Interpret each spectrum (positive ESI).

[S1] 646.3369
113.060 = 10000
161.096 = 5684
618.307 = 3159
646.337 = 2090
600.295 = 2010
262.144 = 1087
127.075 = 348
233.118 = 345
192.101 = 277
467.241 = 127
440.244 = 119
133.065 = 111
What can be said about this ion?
Neutral losses: C2H4 to 618.307, C2H6O to 600.295. Fragments with one fitting formula: 113.060 C6H9O2+. Candidate ion formulas, none certain: C38H48NO8+ (score 0.44, explains 100%). Retention 6.6 min.

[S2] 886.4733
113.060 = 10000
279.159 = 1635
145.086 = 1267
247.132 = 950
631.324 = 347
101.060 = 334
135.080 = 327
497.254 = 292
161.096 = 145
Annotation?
Fragments with one fitting formula: 145.086 C7H13O3+, 113.060 C6H9O2+. Retention 7.0 min.

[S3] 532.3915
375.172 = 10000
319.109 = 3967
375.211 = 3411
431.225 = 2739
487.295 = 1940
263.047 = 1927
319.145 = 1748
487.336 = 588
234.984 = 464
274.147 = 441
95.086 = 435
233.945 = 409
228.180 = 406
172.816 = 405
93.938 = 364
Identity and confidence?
Composition C32H55NO3P+; not identified further. A better scan would help confirm this. Some main peaks are unassigned, so the spectrum may be mixed. Retention 7.5 min.

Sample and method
Organism: Homo sapiens
Mass spectrometer: Q Exactive
Study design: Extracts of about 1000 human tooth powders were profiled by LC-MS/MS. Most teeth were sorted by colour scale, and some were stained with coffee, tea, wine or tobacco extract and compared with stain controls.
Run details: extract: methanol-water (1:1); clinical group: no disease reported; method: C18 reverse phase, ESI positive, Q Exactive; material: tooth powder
Dataset: phase2 1000 teeth
